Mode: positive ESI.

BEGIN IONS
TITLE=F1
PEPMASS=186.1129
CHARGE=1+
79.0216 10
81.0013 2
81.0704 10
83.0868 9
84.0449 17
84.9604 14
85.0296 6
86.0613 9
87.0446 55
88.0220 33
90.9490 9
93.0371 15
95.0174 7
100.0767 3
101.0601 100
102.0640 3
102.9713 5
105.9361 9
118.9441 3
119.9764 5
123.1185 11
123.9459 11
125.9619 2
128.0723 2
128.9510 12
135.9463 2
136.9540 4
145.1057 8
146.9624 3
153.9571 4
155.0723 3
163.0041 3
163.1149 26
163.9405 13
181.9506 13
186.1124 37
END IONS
Ion formula probably C9H16NO3+. RT 3.5 min.
Peak formulas, by exact mass: 186.1124 = precursor | 101.0601 = C5H9O2+ | 87.0446 = C4H7O2+ | 85.0296 = C4H5O2+ | 84.0449 = C4H6NO+ | 81.0704 = C6H9+

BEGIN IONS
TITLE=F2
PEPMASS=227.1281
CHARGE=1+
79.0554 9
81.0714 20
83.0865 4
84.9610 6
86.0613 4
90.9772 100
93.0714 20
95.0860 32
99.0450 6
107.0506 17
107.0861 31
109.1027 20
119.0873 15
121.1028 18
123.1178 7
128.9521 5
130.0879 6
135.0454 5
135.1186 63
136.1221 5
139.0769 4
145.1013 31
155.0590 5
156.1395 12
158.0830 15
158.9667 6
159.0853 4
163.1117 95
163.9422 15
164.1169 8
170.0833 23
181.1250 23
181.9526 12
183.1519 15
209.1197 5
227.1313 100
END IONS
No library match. Formula: undetermined. Losses from the precursor: CH2O2 + H2O to 163.1117, C5H8O4 to 95.0860, C6H10O4 to 81.0714. Low-mass fragments fit 123.1178 C9H15+, 107.0861 C8H11+, 99.0450 C5H7O2+, 95.0860 C7H11+. RT 3.4 min.

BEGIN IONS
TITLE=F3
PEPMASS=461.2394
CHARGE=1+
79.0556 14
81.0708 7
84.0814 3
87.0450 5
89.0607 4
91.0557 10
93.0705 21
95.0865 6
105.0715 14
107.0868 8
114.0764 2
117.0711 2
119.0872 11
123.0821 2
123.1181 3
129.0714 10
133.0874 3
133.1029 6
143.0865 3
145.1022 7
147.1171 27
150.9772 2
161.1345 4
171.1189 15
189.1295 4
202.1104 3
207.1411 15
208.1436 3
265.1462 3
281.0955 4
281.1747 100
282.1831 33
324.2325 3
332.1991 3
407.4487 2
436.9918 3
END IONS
Ion formula probably C22H37O10+. This ion alone may not settle the call. RT 3.4 min.
Peak formulas, by exact mass: 282.1831 = C16H26O4+• | 281.1747 = C16H25O4+ | 147.1171 = C11H15+ | 145.1022 = C11H13+ | 107.0868 = C8H11+ | 95.0865 = C7H11+ | 93.0705 = C7H9+ | 87.0450 = C4H7O2+ | 81.0708 = C6H9+

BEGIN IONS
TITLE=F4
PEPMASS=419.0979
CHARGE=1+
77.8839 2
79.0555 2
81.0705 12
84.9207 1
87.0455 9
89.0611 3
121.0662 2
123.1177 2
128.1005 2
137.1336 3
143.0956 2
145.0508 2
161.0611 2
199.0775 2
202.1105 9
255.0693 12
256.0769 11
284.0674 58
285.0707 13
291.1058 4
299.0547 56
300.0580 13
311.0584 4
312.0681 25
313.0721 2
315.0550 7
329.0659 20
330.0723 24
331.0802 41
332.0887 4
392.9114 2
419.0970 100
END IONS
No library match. Formula: undetermined. Low-mass fragments fit 137.1336 C10H17+, 81.0705 C6H9+. RT 3.5 min.

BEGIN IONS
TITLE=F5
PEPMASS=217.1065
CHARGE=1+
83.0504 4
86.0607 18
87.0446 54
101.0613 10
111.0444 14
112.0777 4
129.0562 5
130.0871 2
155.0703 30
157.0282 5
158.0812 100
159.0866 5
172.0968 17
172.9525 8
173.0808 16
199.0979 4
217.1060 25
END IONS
Tentatively Azimexon, CC(C)(N1CC1C#N)N1CC1C(N)=O (C9H14N4O, [M+Na]+). This spectrum alone may not be enough to confirm it. RT 3.5 min.
Structure candidates for C9H14N4O [M+Na]+, most likely first: Azimexon, CC(C)(N1CC1C#N)N1CC1C(N)=O, p=54% | not listed, p=46%
Peak formulas, by exact mass: 217.1060 = precursor | 173.0808 = C7H10N4Na+ | 158.0812 = C8H11N2Na+• | 86.0607 = C4H8NO+

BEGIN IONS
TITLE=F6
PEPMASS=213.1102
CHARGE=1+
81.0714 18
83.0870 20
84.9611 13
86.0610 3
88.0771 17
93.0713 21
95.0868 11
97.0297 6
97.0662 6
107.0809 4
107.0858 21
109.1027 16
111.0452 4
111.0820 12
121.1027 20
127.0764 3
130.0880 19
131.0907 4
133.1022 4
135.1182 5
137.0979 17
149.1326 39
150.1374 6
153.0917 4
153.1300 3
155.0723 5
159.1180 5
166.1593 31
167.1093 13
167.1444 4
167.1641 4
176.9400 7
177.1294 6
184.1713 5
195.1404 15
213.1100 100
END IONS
Ion formula probably C9H18NaO4+. This ion alone may not settle the call. RT 3.4 min.

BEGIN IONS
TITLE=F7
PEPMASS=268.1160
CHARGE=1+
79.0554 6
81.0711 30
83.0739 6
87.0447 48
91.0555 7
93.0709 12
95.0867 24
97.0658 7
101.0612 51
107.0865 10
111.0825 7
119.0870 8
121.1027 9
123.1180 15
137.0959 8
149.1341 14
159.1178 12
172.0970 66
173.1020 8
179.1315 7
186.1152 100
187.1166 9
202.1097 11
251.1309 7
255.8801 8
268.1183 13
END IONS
Ion formula probably C11H19NNaO5+. This ion alone may not settle the call. RT 3.5 min.

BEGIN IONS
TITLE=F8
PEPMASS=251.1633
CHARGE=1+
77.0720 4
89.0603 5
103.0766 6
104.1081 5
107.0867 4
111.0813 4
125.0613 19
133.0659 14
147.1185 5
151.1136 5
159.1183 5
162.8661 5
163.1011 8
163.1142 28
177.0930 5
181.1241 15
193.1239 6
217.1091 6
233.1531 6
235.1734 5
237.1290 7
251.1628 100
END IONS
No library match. Formula: undetermined. Losses from the precursor: H2O to 233.1531. Low-mass fragments fit 111.0813 C7H11O+, 104.1081 C5H14NO+, 89.0603 C4H9O2+. Possible markers: 104.1081 (choline), 89.0603 (polyethylene glycol unit). RT 3.5 min.

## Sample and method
Organism or sample type: Zea mays
Instrument: Q-Exactive
Sample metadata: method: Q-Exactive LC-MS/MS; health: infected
Title: 3D-Maize I
Keywords: Maize, Metabolomics, LC-MS/MS
Accession: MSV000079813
